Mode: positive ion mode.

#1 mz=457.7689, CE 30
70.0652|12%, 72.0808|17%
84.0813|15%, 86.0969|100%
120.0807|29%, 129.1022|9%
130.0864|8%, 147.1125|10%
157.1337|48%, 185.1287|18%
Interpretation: Fragments with one fitting formula: 157.1337 C8H17N2O+, 147.1125 C6H15N2O2+, 130.0864 C6H12NO2+, 129.1022 C6H13N2O+, 120.0807 C8H10N+, 86.0969 C5H12N+, 84.0813 C5H10N+, 72.0808 C4H10N+, 70.0652 C4H8N+. The spectrum may be mixed. RT 497 s.

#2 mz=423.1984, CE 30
84.0813|76% <C5H10N+>, 123.0805|61% <C8H11O+>
129.1022|20% <C6H13N2O+>, 187.0789|34% <C9H15O2S+>
235.0823|43% <C10H19O2S2+>, 254.1571|27% <C14H24NOS+>
318.1559|72% <C15H28NO2S2+>, 359.2004|32% <C17H31N2O4S+ (CH4OS lost)>
405.1885|37% <C18H33N2O4S2+ (H2O lost)>, 423.1997|100% <C18H35N2O5S2+ precursor>
Interpretation: C18H35N2O5S2+; most likely C18H34N2O5S2 as [M+H]+. No structure assigned. Class: Carboxylic acids and derivatives. RT 490 s.

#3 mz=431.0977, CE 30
85.0289|2%, 86.0969|2%
141.0184|2%, 255.0652|100% <C15H11O4+>
431.0974|8% <C21H19O10+ precursor>
Interpretation: C21H19O10+; most likely C21H18O10 as [M+H]+. No structure assigned. RT 495 s.

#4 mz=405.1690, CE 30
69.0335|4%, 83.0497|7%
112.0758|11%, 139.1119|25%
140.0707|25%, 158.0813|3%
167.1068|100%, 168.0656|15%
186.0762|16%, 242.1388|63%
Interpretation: Tentative formulas, best first: C17H29N2O7S+ (score 0.81, explains 100%). If right, neutral C17H28N2O7S, [M+H]+. If C17H29N2O7S+: peaks explained: 242.1388 C12H20NO4+, 186.0762 C8H12NO4+, 168.0656 C8H10NO3+, 167.1068 C10H15O2+, 140.0707 C7H10NO2+, 139.1119 C9H15O+, 112.0758 C6H10NO+, 83.0497 C5H7O+. RT 482 s.

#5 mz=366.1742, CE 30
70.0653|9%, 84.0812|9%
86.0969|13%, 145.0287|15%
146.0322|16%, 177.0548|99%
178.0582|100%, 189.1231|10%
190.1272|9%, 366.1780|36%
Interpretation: C18H25N2O6+; most likely C18H24N2O6 as [M+H]+. No structure assigned. What was isolated is the M+1 isotope of that ion. RT 494 s.

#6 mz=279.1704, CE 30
86.0968|4%, 120.0807|100% <C8H10N+>
132.1020|4%, 233.1648|3%
279.1702|18% <C15H23N2O3+ precursor>
Interpretation: [M+H]+ of C15H22N2O3; a weak lead is H-Phe-Leu-OH, CC(C)CC(NC(=O)C(N)Cc1ccccc1)C(=O)O or something close to it. Class: Carboxylic acids and derivatives. RT 487 s.

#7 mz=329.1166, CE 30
86.0605|24% <C4H8NO+>, 115.0867|6% <C5H11N2O+>
195.0114|6% <C9H7O3S+>, 213.0217|31% <C9H9O4S+>
222.0592|5% <C11H12NO2S+>, 223.0422|8% <C11H11O3S+>
241.0531|25% <C11H13O4S+ (C3H8N2O lost)>, 293.0964|5% <C14H17N2O3S+ (2 H2O lost)>
311.1063|8% <C14H19N2O4S+ (H2O lost)>, 329.1167|100% <C14H21N2O5S+ precursor>
Interpretation: Ion formula probably C14H21N2O5S+. RT 481 s.

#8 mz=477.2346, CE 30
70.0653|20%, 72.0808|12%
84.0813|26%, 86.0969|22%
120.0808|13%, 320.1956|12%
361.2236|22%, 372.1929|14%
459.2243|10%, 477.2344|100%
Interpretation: Neutral losses: H2O to 459.2243. Fragments with one fitting formula: 120.0808 C8H10N+, 86.0969 C5H12N+, 84.0813 C5H10N+, 72.0808 C4H10N+, 70.0653 C4H8N+. RT 496 s.

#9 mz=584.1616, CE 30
70.0652|57%, 72.0808|9%
86.0969|20%, 87.0558|9%
145.0285|24% <C9H5O2+>, 157.1340|9%
177.0549|100% <C10H9O3+>, 286.1762|80%
299.1718|13%, 400.2191|13%
Interpretation: Ion formula probably C25H30NO15+. The spectrum may be mixed. RT 490 s.

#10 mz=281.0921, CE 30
59.0493|1%, 120.0804|1%
195.0907|1%, 219.0920|1% <C15H11N2+ (CH2O3 lost)>
235.0864|4% <C15H11N2O+ (CH2O2 lost)>, 237.1020|10% <C15H13N2O+ (CO2 lost)>
253.0966|2% <C15H13N2O2+ (CO lost)>, 263.0812|2% <C16H11N2O2+ (H2O lost)>
263.1293|1%, 281.0923|100% <C16H13N2O3+ precursor>
Interpretation: C16H13N2O3+; most likely C16H12N2O3 as [M+H]+. No structure assigned. RT 484 s.

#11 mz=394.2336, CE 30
72.0808|44% <C4H10N+>, 86.0969|21% <C5H12N+>
120.0808|97% <C8H10N+>, 136.0759|96% <C8H10NO+>
183.1133|13% <C9H15N2O2+>, 229.1187|20% <C10H17N2O4+>
235.1443|100% <C13H19N2O2+>, 249.1234|54% <C13H17N2O3+>
263.1389|63% <C14H19N2O3+>, 277.1184|74% <C14H17N2O4+>
Interpretation: [M+H]+ of C20H31N3O5; a weak lead is Tyr-Val-Leu, CC(C)CC(NC(=O)C(NC(=O)C(N)Cc1ccc(O)cc1)C(C)C)C(=O)O or something close to it. RT 485 s.

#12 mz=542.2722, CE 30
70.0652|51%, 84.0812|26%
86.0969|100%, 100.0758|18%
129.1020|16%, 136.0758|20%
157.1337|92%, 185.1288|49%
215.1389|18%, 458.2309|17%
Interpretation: Fragments with one fitting formula: 157.1337 C8H17N2O+, 136.0758 C8H10NO+, 129.1020 C6H13N2O+, 100.0758 C5H10NO+, 86.0969 C5H12N+, 84.0812 C5H10N+, 70.0652 C4H8N+. RT 491 s.

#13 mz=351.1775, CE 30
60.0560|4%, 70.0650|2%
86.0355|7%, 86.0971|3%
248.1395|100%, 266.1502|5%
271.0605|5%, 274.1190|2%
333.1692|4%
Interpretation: Unassigned. RT 498 s.

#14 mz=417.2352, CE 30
70.0652|10% <C4H8N+>, 86.0969|100% <C5H12N+>
110.0712|7% <C5H8N3+>, 116.0707|11% <C5H10NO2+>
120.0810|10% <C8H10N+>, 170.0602|8% <C11H8NO+>
175.1192|8% <C6H15N4O2+>, 189.1235|10% <C8H17N2O3+>
201.1236|12% <C9H17N2O3+>, 229.1183|8% <C10H17N2O4+>
Interpretation: Ion formula probably C18H33N4O7+. The call may need more than this one scan. The spectrum may be mixed. RT 497 s.

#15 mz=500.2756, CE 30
70.0652|27% <C4H8N+>, 72.0808|16% <C4H10N+>
84.0813|24% <C5H10N+>, 86.0969|33% <C5H12N+>
130.0864|47% <C6H12NO2+>, 205.1338|16% <C12H17N2O+>
206.1179|58% <C12H16NO2+>, 215.1393|28% <C10H19N2O3+>
334.2114|9%, 500.2772|100% <C27H38N3O6+ precursor>
Interpretation: C27H38N3O6+; most likely C27H37N3O6 as [M+H]+. No structure assigned. RT 483 s.
Possible structures for C27H37N3O6 [M+H]+ (probability): 0.15 O=C(CO)NCCCCN(CCCNC(=O)CCc1ccc(O)cc1)C(=O)CCc1ccc(O)cc1 (in silico) | 0.85 something else

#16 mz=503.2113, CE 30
70.0653|12% <C4H8N+>, 72.0806|5% <C4H10N+>
84.0815|7% <C5H10N+>, 86.0968|19% <C5H12N+>
136.0753|6% <C8H10NO+>, 211.1054|6% <C8H16N2NaO3+>
327.1791|13% <C16H24N4NaO2+>, 415.1953|22% <C19H28N4NaO5+ (C3H4O3 lost)>
416.1784|6% <C19H27N3NaO6+ (C3H5NO2 lost)>, 503.2110|100% <C22H32N4NaO8+ precursor>
Interpretation: C22H32N4NaO8+; most likely C22H32N4O8 as [M+Na]+. No structure assigned. This ion alone may not settle the call. RT 493 s.

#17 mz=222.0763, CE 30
162.0551|100% <C9H8NO2+ (C2H4O2 lost)>, 190.0500|18% <C10H8NO3+ (CH4O lost)>
222.0764|8% <C11H12NO4+ precursor>
Interpretation: C11H12NO4+; most likely C11H11NO4 as [M+H]+. No structure assigned. RT 496 s.

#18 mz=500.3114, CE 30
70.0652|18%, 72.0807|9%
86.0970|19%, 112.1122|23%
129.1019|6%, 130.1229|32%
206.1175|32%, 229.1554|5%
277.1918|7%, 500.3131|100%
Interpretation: Tentative formulas, best first: C28H42N3O5+ (score 0.13, explains 86%). Fragments with one fitting formula: 130.1229 C7H16NO+, 129.1019 C6H13N2O+, 112.1122 C7H14N+, 72.0807 C4H10N+, 70.0652 C4H8N+. RT 488 s.

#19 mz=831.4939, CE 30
70.0652|7% <C4H8N+>, 86.0969|15% <C5H12N+>
102.0550|8% <C4H8NO2+>, 171.0764|16% <C7H11N2O3+>
175.1192|10% <C6H15N4O2+>, 189.0870|6% <C7H13N2O4+>
199.1810|5% <C11H23N2O+>, 300.1192|22% <C12H18N3O6+>
318.1301|11% <C12H20N3O7+>, 831.4945|100% <C36H67N10O12+ precursor>
Interpretation: Ion formula probably C36H67N10O12+. RT 496 s.

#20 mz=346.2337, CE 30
72.0808|6% <C4H10N+>, 74.0600|15% <C3H8NO+>
84.0814|10% <C5H10N+>, 86.0969|100% <C5H12N+>
132.1017|12% <C6H14NO2+>, 142.1228|14% <C8H16NO+>
187.1445|45% <C9H19N2O2+>, 215.1390|79% <C10H19N2O3+>
229.1340|6% <C14H17N2O+>, 233.1499|52% <C10H21N2O4+>
Interpretation: [M+H]+ of C16H31N3O5; a weak lead is Thr-Leu-Ile, CCC(C)C(NC(=O)C(CC(C)C)NC(=O)C(N)C(C)O)C(=O)O or something close to it. Class: Polypeptides. RT 488 s.
Possible structures for C16H31N3O5 [M+H]+ (probability): 0.13 Thr-Ile-Ile, CCC(C)C(NC(=O)C(NC(=O)C(N)C(C)O)C(C)CC)C(=O)O | 0.07 Thr-Ile-Leu, CCC(C)C(NC(=O)C(N)C(C)O)C(=O)NC(CC(C)C)C(=O)O | 0.05 Thr-Leu-Ile, CCC(C)C(NC(=O)C(CC(C)C)NC(=O)C(N)C(C)O)C(=O)O | 0.75 something else

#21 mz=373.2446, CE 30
83.0609|15% <C4H7N2+>, 84.0449|15% <C4H6NO+>
86.0969|100% <C5H12N+>, 132.1020|88% <C6H14NO2+>
196.1446|62% <C10H18N3O+>, 197.1286|46% <C10H17N2O2+>
214.1550|30% <C10H20N3O2+>, 224.1396|23% <C11H18N3O2+>
242.1497|31% <C11H20N3O3+>, 355.2342|88% <C17H31N4O4+ (H2O lost)>
Interpretation: [M+H]+ of C17H32N4O5; a weak lead is Gln-Leu-Ile, CCC(C)C(NC(=O)C(CC(C)C)NC(=O)C(N)CCC(N)=O)C(=O)O or something close to it. RT 488 s.
Possible structures for C17H32N4O5 [M+H]+ (probability): 0.13 Gln-Ile-Leu, CCC(C)C(NC(=O)C(N)CCC(N)=O)C(=O)NC(CC(C)C)C(=O)O | 0.12 Gln-Leu-Leu, CC(C)CC(NC(=O)C(CC(C)C)NC(=O)C(N)CCC(N)=O)C(=O)O | 0.08 Gln-Leu-Ile, CCC(C)C(NC(=O)C(CC(C)C)NC(=O)C(N)CCC(N)=O)C(=O)O | 0.06 Gln-Ile-Ile, CCC(C)C(NC(=O)C(NC(=O)C(N)CCC(N)=O)C(C)CC)C(=O)O | 0.61 something else

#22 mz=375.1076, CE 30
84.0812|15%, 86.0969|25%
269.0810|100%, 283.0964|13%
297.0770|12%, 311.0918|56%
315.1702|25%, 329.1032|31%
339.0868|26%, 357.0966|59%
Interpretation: Neutral losses: H2O to 357.0966, 2 H2O to 339.0868, CH2O2 to 329.1032, CH2O2 + H2O to 311.0918. Fragments with one fitting formula: 86.0969 C5H12N+, 84.0812 C5H10N+. RT 494 s.

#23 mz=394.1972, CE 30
72.0808|32% <C4H10N+>, 86.0968|16% <C5H12N+>
120.0808|100% <C8H10N+>, 136.0759|81% <C8H10NO+>
183.1135|11% <C9H15N2O2+>, 229.1184|15% <C10H17N2O4+>
235.1443|68% <C13H19N2O2+>, 249.1236|52% <C13H17N2O3+>
263.1393|43% <C14H19N2O3+>, 277.1185|65% <C14H17N2O4+>
Interpretation: [M+H]+ of C19H27N3O6; a weak lead is Glu-Phe-Val, CC(C)C(NC(=O)C(Cc1ccccc1)NC(=O)C(N)CCC(=O)O)C(=O)O or something close to it. RT 484 s.
Possible structures for C19H27N3O6 [M+H]+ (probability): 0.24 Phe-Glu-Val, CC(C)C(NC(=O)C(CCC(=O)O)NC(=O)C(N)Cc1ccccc1)C(=O)O | 0.08 Glu-Phe-Val, CC(C)C(NC(=O)C(Cc1ccccc1)NC(=O)C(N)CCC(=O)O)C(=O)O | 0.68 something else

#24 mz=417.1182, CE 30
55.0546|4% <C4H7+>, 72.0808|47%
85.0289|6% <C4H5O2+>, 86.0969|10%
159.0917|5%, 159.1129|9%
187.1078|7%, 231.1699|4%
255.0651|100% <C15H11O4+>, 417.1159|10% <C21H21O9+ precursor>
Interpretation: Likely Daidzin, O=c1c(-c2ccc(O)cc2)coc2cc(OC3OC(CO)C(O)C(O)C3O)ccc12 or a close isomer (C21H20O9, [M+H]+). This scan alone may not settle the call. The spectrum may be mixed. RT 491 s.
Possible structures for C21H20O9 [M+H]+ (probability): 0.81 Daidzin, O=c1c(-c2ccc(O)cc2)coc2cc(OC3OC(CO)C(O)C(O)C3O)ccc12 | 0.19 something else

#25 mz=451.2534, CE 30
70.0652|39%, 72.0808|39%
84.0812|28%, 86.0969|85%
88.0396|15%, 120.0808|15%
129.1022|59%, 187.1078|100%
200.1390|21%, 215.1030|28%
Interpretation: Fragments with one fitting formula: 129.1022 C6H13N2O+, 120.0808 C8H10N+, 88.0396 C3H6NO2+, 86.0969 C5H12N+, 84.0812 C5H10N+, 72.0808 C4H10N+, 70.0652 C4H8N+. The spectrum may be mixed. RT 491 s.

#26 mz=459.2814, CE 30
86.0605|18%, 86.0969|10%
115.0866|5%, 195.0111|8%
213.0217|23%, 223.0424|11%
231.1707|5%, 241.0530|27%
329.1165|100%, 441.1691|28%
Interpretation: Fragments with one fitting formula: 86.0969 C5H12N+, 86.0605 C4H8NO+. The spectrum may be mixed. RT 480 s.

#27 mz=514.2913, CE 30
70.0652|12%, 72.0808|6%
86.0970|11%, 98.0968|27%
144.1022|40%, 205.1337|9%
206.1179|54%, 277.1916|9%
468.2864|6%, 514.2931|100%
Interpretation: Tentative formulas, best first: C28H40N3O6+ (score 0.75, explains 94%). If right, neutral C28H39N3O6, [M+H]+. If C28H40N3O6+: fragment formulas: 468.2864 C27H38N3O4+, 277.1916 C16H25N2O2+, 206.1179 C12H16NO2+, 205.1337 C12H17N2O+, 144.1022 C7H14NO2+, 98.0968 C6H12N+, 86.0970 C5H12N+, 72.0808 C4H10N+, 70.0652 C4H8N+. Neutral losses: CH2O2 to 468.2864. RT 488 s.

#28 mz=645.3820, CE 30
72.0808|62% <C4H10N+>, 86.0969|100% <C5H12N+>
171.1129|64% <C8H15N2O2+>, 187.1442|40% <C9H19N2O2+>
254.1499|92% <C12H20N3O3+>, 272.1605|54% <C12H22N3O4+>
367.2341|78%, 385.2445|90%
498.3286|73%, 645.3820|53% <C29H53N6O10+ precursor>
Interpretation: C29H53N6O10+; most likely C29H52N6O10 as [M+H]+. No structure assigned. RT 481 s.

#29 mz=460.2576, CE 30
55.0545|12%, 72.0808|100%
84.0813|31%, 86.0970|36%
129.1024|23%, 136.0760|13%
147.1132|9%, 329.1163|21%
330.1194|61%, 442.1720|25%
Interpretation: Fragments with one fitting formula: 147.1132 C6H15N2O2+, 136.0760 C8H10NO+, 129.1024 C6H13N2O+, 86.0970 C5H12N+, 84.0813 C5H10N+, 72.0808 C4H10N+, 55.0545 C4H7+. The spectrum may be mixed. RT 483 s.

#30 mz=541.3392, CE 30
70.0653|4% <C4H8N+>, 72.0808|4% <C4H10N+>
86.0970|4% <C5H12N+>, 100.0759|38% <C5H10NO+>
107.0495|2% <C7H7O+>, 171.1493|11% <C9H19N2O+>
205.1343|3% <C12H17N2O+>, 206.1179|24% <C12H16NO2+>
277.1921|6% <C16H25N2O2+>, 541.3394|100% <C30H45N4O5+ precursor>
Interpretation: C30H45N4O5+; most likely C30H44N4O5 as [M+H]+. No structure assigned. Class: Phenols. RT 489 s.
Possible structures for C30H44N4O5 [M+H]+ (probability): 0.20 CC(=O)NCCCNCCCCN(CCCNC(=O)CCc1ccc(O)cc1)C(=O)CCc1ccc(O)cc1 (in silico) | 0.80 something else

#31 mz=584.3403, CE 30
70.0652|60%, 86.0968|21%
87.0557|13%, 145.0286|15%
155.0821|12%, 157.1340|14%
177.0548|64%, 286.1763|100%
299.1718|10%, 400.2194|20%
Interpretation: Fragments with one fitting formula: 157.1340 C8H17N2O+, 155.0821 C7H11N2O2+, 87.0557 C3H7N2O+, 86.0968 C5H12N+, 70.0652 C4H8N+. RT 489 s.

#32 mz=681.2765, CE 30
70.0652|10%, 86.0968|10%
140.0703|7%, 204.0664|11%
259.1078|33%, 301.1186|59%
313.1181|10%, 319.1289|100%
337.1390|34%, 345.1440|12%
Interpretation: Tentative formulas, best first: C34H41N4O11+ (score 0.36, explains 95%). Fragments with one fitting formula: 140.0703 C7H10NO2+, 86.0968 C5H12N+, 70.0652 C4H8N+. RT 492 s.

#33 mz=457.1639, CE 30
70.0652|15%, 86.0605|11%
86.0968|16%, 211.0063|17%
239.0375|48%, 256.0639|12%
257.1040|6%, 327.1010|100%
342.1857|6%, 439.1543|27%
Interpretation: Neutral losses: H2O to 439.1543. Fragments with one fitting formula: 86.0968 C5H12N+, 86.0605 C4H8NO+, 70.0652 C4H8N+. RT 483 s.

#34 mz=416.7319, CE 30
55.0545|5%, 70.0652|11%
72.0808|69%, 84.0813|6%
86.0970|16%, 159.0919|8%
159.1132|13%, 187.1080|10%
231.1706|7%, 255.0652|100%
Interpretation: Fragments with one fitting formula: 159.1132 C7H15N2O2+, 159.0919 C10H11N2+, 86.0970 C5H12N+, 84.0813 C5H10N+, 72.0808 C4H10N+, 70.0652 C4H8N+, 55.0545 C4H7+. The spectrum may be mixed. RT 492 s.

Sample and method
MS platform: Thermo Q Exactive Orbitrap
Run type: pooled QC
Run details: material: Feces; chromatography: Reversed phase; Thermo Hypersil GOLD aQ (100 x 2.1mm,1.9um)
Project: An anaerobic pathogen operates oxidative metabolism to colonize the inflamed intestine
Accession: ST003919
